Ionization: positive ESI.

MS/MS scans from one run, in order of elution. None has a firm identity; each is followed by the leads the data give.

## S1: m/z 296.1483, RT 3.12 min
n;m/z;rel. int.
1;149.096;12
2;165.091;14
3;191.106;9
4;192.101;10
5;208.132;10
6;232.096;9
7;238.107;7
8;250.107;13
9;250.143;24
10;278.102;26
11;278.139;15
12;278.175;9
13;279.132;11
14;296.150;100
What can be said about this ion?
Ion C15H22NO5+, likely [M+H]+ of C15H21NO5; structure open.
Fragment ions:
  296.150 C15H22NO5+ (precursor)
  278.139 C15H20NO4+
  250.143 C14H20NO3+
  250.107 C13H16NO4+
  238.107 C12H16NO4+
  232.096 C13H14NO3+
  208.132 C12H18NO2+
  192.101 C11H14NO2+
  191.106 C12H15O2+
  165.091 C10H13O2+
  149.096 C10H13O+

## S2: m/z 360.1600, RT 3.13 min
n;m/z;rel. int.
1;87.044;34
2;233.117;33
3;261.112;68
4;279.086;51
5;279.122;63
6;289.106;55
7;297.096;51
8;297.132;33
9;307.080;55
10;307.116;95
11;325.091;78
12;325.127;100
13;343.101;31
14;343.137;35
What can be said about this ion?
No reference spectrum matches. No formula scored well. Low-mass fragments fit 87.044 C4H7O2+.

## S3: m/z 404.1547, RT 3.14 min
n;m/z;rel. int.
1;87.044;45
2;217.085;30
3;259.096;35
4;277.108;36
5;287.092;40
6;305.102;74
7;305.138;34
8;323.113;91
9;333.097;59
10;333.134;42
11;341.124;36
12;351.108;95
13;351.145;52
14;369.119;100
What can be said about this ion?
Ion C17H26NO10+, likely [M+NH4]+ of C17H22O10; structure open.
Fragment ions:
  341.124 C16H21O8+
  323.113 C16H19O7+
  287.092 C16H15O5+
  277.108 C15H17O5+
  259.096 C15H15O4+
  217.085 C13H13O3+
  87.044 C4H7O2+

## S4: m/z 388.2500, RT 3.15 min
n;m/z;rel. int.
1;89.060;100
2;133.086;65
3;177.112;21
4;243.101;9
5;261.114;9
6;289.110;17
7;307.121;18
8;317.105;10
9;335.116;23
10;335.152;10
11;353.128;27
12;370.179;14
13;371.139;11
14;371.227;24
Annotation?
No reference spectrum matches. Formula candidates: C20H38NO4S+, score 0.14. Low-mass fragments fit 89.060 C4H9O2+. Possible markers: 89.060 (polyethylene glycol unit).

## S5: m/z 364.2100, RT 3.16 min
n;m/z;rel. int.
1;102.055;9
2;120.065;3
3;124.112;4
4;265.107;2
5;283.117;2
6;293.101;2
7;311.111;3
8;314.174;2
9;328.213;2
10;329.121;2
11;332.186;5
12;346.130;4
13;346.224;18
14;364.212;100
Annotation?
Ion formula probably C20H30NO5+.

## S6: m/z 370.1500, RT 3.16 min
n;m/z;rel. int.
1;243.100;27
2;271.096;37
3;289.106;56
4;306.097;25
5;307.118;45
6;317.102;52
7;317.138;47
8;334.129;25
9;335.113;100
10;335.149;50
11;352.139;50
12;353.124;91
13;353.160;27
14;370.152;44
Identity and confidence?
Ion formula C17H24NO8+; adduct and structure open.
Fragment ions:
  370.152 C17H24NO8+ (precursor)
  352.139 C17H22NO7+
  317.102 C17H17O6+
  307.118 C16H19O6+
  306.097 C15H16NO6+
  289.106 C16H17O5+
  271.096 C16H15O4+

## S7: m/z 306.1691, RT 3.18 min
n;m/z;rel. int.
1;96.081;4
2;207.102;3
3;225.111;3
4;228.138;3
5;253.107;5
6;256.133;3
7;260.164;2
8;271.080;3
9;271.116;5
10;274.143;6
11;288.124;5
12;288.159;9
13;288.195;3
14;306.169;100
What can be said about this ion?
Ion C17H24NO4+, likely [M+H]+ of C17H23NO4; structure open.
Fragment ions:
  306.169 C17H24NO4+ (precursor)
  288.159 C17H22NO3+
  274.143 C16H20NO3+
  260.164 C16H22NO2+
  256.133 C16H18NO2+
  228.138 C15H18NO+
  225.111 C12H17O4+
  207.102 C12H15O3+
  96.081 C6H10N+

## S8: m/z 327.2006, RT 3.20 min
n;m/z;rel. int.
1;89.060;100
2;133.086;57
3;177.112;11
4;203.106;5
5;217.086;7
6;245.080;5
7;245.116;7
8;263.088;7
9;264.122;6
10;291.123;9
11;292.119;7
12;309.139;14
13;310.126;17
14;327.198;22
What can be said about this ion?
Tentatively heptaethylene glycol, OCCOCCOCCOCCOCCOCCOCCO or a related isomer (C14H30O8, [M+H]+).
Fragment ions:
  327.198 C14H31O8+ (precursor)
  177.112 C8H17O4+
  89.060 C4H9O2+
Chance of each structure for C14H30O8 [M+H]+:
  heptaethylene glycol, OCCOCCOCCOCCOCCOCCOCCO, p=0.14
  not listed, p=0.86
